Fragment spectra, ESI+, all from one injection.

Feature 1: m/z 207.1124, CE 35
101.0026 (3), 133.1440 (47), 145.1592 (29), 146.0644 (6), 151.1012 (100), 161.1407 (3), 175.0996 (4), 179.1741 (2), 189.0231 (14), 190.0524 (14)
Tentative composition C11H15N2O2+. This ion alone may not settle the call. Much of the strong signal is not assigned to this ion. RT 14.6 min.

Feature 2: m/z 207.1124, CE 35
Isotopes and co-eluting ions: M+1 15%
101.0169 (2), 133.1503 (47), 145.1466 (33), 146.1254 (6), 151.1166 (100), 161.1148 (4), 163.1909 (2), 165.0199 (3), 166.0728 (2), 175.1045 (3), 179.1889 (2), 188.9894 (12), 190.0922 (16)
Tentative composition C11H15N2O2+. This ion alone may not settle the call. Much of the strong signal is not assigned to this ion. RT 14.6 min.

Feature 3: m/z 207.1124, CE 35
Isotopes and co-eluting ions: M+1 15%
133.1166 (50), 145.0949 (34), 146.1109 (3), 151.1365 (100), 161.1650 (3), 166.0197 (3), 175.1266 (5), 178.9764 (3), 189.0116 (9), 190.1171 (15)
Tentative composition C11H15N2O2+. This ion alone may not settle the call. Much of the strong signal is not assigned to this ion. RT 14.6 min.

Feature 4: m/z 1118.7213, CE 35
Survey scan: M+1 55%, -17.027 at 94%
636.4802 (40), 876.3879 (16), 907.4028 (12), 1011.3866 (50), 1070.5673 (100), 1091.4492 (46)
Tentative composition C60H96N9O11+. This ion alone may not settle the call. Much of the strong signal is not assigned to this ion. RT 14.6 min.

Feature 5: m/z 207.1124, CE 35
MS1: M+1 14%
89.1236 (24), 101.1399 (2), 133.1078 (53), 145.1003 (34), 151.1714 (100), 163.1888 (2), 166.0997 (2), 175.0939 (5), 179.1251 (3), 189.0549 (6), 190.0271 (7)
Tentative composition C11H15N2O2+. This ion alone may not settle the call. Much of the strong signal is not assigned to this ion. RT 14.7 min.

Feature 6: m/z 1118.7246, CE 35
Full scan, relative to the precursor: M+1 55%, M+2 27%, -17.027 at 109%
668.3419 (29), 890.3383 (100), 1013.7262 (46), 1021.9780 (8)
Tentative composition C60H96N9O11+. This ion alone may not settle the call. Much of the strong signal is not assigned to this ion. RT 14.7 min.

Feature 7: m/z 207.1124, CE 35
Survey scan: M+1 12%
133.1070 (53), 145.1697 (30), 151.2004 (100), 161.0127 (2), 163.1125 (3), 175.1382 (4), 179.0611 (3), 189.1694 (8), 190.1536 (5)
Tentative composition C11H15N2O2+. This ion alone may not settle the call. Much of the strong signal is not assigned to this ion. RT 14.7 min.

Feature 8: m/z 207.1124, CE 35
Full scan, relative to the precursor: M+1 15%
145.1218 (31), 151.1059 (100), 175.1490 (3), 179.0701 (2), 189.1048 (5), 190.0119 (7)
Tentative composition C11H15N2O2+. This ion alone may not settle the call. Much of the strong signal is not assigned to this ion. RT 14.8 min.

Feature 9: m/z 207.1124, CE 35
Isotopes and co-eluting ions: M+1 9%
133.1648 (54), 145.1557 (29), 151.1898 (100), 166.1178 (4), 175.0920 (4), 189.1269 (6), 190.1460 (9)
Tentative composition C11H15N2O2+. This ion alone may not settle the call. Much of the strong signal is not assigned to this ion. RT 14.8 min.

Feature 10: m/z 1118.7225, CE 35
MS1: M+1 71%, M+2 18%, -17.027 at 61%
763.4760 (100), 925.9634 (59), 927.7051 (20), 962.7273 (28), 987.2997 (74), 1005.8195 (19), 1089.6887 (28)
Tentative composition C60H96N9O11+. This ion alone may not settle the call. Confidence 0.73. RT 15.0 min.
Annotated peaks: 1089.6887 C59H93N8O11+ (loss of CH3N)

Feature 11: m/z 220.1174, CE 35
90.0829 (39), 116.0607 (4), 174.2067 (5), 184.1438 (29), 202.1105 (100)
The ion is C9H18NO5+. This scan alone may not settle the call. RT 15.1 min.

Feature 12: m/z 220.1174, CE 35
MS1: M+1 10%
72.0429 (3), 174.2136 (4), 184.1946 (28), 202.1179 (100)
The ion is C9H18NO5+. This scan alone may not settle the call. Much of the strong signal is not assigned to this ion. RT 15.1 min.

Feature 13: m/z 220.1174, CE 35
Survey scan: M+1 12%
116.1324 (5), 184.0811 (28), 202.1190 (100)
The ion is C9H18NO5+. This scan alone may not settle the call. Much of the strong signal is not assigned to this ion. RT 15.1 min.

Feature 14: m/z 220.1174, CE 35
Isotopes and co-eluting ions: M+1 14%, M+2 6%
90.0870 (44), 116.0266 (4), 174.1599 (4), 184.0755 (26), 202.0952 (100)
The ion is C9H18NO5+. This scan alone may not settle the call. Much of the strong signal is not assigned to this ion. RT 15.2 min.

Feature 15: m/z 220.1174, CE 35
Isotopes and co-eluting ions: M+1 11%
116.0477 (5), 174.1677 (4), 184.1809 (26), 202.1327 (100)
The ion is C9H18NO5+. This scan alone may not settle the call. Much of the strong signal is not assigned to this ion. RT 15.2 min.

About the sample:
Species named by the depositors: Brassica oleracea var. capitata
Instrument: LTQ-FT (Thermo Fisher Scientific)
Sample: organism: Brassica oleracea var. capitata; cultivar: Hatukoi; tissue: leaf
Study: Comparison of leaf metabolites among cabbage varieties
